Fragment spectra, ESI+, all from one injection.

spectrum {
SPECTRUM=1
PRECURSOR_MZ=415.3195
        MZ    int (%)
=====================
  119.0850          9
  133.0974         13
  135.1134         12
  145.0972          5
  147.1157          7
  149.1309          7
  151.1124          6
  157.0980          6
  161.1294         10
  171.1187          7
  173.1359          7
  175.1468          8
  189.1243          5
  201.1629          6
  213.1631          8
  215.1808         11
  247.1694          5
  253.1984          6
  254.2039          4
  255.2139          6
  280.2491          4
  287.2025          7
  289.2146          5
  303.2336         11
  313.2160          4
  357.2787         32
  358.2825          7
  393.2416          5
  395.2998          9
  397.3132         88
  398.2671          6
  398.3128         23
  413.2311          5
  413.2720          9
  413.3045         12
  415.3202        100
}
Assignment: Ion formula C27H43O3+; adduct and structure open. A better scan would help confirm this. Observed at 6.9 min.

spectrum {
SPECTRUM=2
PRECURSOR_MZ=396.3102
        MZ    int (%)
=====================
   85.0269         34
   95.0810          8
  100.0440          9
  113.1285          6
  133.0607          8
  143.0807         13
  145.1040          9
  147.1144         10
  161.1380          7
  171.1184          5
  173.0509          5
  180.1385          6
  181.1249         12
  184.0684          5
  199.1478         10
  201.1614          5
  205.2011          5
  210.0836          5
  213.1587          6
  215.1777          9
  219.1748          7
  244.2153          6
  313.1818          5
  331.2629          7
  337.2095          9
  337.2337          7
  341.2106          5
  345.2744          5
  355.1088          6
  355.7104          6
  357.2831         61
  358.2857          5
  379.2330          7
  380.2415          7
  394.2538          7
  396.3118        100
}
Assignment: Main product ions: 331.2629 C22H35O2+, 215.1777 C16H23+, 199.1478 C15H19+. Best ion formula, uncertain: C23H42NO4+. Observed at 6.9 min.

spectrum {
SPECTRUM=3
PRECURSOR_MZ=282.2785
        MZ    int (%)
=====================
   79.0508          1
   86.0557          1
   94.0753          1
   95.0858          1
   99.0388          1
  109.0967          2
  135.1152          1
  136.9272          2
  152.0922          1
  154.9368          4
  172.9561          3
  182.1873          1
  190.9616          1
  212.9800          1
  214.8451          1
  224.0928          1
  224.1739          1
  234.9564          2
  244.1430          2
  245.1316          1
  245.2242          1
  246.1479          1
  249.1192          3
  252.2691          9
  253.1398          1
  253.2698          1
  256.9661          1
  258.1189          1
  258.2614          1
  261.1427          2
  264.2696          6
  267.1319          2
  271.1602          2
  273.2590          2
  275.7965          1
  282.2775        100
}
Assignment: Best ion formula, uncertain: C18H36NO+. Observed at 7.0 min.

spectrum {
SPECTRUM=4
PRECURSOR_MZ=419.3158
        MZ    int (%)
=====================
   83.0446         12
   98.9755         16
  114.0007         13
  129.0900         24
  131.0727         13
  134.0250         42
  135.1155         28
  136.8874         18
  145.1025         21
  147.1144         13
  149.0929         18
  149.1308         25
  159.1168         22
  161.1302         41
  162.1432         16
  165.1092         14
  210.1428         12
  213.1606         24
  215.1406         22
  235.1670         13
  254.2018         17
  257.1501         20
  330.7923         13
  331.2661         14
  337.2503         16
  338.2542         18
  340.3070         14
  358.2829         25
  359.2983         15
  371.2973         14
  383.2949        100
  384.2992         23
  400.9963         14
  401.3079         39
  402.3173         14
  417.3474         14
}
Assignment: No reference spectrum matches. No formula scored well. Losses from the precursor: 2 H2O to 383.2949. By mass alone: 159.1168 C12H15+, 135.1155 C10H15+. Observed at 7.0 min.

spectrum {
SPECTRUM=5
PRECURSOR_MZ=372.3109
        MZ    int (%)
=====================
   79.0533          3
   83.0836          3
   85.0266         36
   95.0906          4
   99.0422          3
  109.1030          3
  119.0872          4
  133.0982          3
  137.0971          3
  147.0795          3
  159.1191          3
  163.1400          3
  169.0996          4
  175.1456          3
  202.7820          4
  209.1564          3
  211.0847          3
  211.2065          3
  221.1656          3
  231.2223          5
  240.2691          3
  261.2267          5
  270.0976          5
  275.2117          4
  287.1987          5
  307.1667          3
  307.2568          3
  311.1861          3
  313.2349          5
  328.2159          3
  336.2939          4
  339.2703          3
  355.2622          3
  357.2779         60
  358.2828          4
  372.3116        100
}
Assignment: Best ion formula, uncertain: C21H42NO4+. Observed at 7.1 min.

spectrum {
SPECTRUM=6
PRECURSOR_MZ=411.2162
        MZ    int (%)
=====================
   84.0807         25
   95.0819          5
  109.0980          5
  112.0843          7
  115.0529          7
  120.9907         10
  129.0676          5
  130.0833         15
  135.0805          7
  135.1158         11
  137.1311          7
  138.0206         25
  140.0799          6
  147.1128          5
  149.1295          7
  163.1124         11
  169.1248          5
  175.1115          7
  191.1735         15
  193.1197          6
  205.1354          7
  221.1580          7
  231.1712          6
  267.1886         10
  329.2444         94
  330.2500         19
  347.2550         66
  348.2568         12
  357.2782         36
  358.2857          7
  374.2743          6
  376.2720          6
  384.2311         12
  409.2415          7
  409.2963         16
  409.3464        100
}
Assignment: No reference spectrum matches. No formula scored well. By mass alone: 135.1158 C10H15+, 135.0805 C9H11O+, 84.0807 C5H10N+. Observed at 7.1 min.

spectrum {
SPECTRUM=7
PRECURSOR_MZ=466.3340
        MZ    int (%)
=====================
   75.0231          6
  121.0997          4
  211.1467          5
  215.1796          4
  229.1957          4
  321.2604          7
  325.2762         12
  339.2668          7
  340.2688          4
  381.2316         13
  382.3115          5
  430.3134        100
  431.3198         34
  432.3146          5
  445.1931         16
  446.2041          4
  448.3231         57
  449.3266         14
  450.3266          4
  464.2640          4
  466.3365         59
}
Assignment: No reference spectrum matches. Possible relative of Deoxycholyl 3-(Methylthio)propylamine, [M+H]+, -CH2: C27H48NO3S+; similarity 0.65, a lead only. Tentative formulas, best first: C27H48NO3S+, score 0.86. Top candidate: [M+H]+ of C27H47NO3S. Losses from the precursor: H2O to 448.3231, 2 H2O to 430.3134. Observed at 7.1 min.

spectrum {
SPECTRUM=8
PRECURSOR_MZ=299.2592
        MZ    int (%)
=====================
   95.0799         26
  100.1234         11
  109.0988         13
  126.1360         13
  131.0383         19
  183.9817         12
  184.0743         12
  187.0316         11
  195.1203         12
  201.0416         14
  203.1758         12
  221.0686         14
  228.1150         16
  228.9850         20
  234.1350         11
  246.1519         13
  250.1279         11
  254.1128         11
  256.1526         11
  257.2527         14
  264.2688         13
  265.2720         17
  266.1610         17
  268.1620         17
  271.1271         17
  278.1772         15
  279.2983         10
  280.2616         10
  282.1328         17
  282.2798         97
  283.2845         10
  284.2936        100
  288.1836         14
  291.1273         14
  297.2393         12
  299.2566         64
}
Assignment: Best ion formula, uncertain: C18H35O3+. A better scan would help confirm this. Much of the strong signal is not assigned to this ion. Observed at 7.1 min.

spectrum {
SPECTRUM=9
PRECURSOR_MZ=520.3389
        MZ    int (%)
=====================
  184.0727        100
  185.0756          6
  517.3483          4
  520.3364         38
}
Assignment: Tentatively the lipid LPC 18:2 (C26H50NO7P, [M+H]+). A better scan would help confirm this. Observed at 7.2 min.

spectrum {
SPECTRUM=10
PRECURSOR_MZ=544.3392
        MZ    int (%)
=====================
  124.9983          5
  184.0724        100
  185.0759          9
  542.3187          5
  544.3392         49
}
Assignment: C28H51NO7P+; most likely C28H50NO7P as [M+H]+. No structure assigned. A better scan would help confirm this. Observed at 7.2 min.

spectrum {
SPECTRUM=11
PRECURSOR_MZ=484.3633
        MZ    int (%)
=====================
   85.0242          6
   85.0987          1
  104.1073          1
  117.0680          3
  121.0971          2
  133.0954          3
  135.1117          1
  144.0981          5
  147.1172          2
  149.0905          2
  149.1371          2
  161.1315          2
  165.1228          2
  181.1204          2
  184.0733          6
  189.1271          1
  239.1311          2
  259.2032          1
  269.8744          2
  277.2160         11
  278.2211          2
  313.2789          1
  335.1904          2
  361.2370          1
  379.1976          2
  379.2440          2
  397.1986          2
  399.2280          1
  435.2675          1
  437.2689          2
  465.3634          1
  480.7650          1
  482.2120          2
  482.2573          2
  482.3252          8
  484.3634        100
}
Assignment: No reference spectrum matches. No formula scored well. By mass alone: 165.1228 C6H17N2O3+, 161.1315 C12H17+, 147.1172 C11H15+. Observed at 7.2 min.

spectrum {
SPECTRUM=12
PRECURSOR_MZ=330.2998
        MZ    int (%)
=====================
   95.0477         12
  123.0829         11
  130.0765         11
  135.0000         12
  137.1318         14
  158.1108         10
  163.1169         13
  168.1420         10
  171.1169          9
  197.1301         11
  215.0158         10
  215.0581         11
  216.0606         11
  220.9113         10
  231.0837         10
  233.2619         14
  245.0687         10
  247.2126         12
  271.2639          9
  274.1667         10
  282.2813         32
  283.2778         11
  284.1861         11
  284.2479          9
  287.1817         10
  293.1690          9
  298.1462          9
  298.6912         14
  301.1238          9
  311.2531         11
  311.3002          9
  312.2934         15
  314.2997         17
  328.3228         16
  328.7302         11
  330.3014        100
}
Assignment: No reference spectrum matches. No formula scored well. Observed at 7.2 min.

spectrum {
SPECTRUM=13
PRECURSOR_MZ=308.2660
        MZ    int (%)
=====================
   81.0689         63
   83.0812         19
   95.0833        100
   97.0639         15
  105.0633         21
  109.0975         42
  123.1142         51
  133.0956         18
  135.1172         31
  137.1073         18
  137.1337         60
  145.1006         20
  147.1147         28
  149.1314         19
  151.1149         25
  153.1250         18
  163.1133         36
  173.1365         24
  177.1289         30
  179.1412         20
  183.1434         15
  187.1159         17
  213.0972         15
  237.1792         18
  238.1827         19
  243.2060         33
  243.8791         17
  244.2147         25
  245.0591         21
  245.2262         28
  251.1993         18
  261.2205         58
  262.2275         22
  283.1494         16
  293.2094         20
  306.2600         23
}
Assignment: Best ion formula, uncertain: C20H35O2+. What was isolated is the M+1 isotope of that ion. Observed at 7.2 min.

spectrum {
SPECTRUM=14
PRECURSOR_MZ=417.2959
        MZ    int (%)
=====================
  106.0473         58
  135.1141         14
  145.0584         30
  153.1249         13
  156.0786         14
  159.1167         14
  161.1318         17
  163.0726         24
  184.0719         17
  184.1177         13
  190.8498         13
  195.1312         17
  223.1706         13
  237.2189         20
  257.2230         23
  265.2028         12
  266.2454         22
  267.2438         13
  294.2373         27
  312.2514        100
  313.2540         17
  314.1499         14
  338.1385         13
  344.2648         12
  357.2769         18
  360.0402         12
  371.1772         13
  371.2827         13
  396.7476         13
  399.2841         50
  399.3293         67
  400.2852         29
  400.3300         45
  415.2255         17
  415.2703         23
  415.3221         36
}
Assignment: Best ion formula, uncertain: C21H41N2O6+. A better scan would help confirm this. Observed at 7.3 min.

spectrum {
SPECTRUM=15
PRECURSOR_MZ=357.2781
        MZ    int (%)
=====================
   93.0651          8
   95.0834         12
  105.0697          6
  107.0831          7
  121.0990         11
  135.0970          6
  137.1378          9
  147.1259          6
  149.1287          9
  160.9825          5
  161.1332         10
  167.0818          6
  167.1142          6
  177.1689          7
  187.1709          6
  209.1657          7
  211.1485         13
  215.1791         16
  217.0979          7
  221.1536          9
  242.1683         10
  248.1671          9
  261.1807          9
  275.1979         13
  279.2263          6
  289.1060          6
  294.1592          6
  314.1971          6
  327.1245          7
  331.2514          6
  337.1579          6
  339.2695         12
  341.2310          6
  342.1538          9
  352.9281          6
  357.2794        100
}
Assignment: Peaks explained: 215.1791 C16H23+, 211.1485 C16H19+. Best ion formula, uncertain: C24H37O2+. Observed at 7.3 min.

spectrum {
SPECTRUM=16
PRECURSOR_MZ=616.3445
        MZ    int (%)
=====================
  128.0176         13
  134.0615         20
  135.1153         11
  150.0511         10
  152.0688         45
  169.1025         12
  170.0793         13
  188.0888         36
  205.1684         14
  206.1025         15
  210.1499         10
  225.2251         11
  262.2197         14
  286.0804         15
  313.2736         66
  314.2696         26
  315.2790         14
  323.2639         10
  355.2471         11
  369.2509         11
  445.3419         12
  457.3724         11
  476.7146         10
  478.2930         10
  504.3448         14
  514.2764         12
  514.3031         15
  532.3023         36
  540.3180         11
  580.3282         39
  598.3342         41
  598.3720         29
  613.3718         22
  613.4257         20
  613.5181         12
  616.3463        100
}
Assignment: Ion formula C27H55NO12P+; adduct and structure open. A better scan would help confirm this. Observed at 7.3 min.

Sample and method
Sample origin: Mus musculus
MS platform: maXis
This injection: time: 11 months; health: NASH, HCC, no IgA; strain: C57Bl/6; material: feces; extract: ethanol-water (9:1); antibiotics: none; genotype: Iga knockout; treatment: high-fat diet; method: reverse phase C18, ESI positive, maXis Impact HD
Data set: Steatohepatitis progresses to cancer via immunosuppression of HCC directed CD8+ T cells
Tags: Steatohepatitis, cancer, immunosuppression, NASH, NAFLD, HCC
